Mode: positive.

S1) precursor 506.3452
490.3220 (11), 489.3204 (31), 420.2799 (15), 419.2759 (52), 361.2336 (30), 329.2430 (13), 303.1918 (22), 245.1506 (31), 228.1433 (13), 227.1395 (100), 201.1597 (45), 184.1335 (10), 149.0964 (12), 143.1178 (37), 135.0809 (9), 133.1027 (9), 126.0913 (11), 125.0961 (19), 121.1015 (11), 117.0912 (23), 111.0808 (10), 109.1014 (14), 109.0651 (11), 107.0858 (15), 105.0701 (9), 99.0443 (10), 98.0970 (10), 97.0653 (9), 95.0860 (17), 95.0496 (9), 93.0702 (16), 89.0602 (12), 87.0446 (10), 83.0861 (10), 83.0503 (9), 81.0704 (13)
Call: Tentative formulas, best first: C24H48N3O8+ (87% of fragment height). Mass differences fit NH3 to 489.3204. Low-mass fragments fit 149.0964 C10H13O+, 143.1178 C7H15N2O+, 135.0809 C9H11O+, 126.0913 C7H12NO+, 125.0961 C8H13O+, 121.1015 C9H13+, 117.0912 C6H13O2+, 111.0808 C7H11O+, 109.1014 C8H13+, 109.0651 C7H9O+, 107.0858 C8H11+, 105.0701 C8H9+, 99.0443 C5H7O2+, 98.0970 C6H12N+, 97.0653 C6H9O+, 95.0860 C7H11+, 95.0496 C6H7O+, 93.0702 C7H9+, 89.0602 C4H9O2+, 87.0446 C4H7O2+, 83.0861 C6H11+, 81.0704 C6H9+. Retention time: 268 s.

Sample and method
Organism: Homo sapiens
Acquired on: Q Exactive
Preparation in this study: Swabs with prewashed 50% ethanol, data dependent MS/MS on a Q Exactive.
Material: skin or object surface swab
Extract: 50% ethanol swab
Project: MS Group 4 Person 4.1 through 4.4
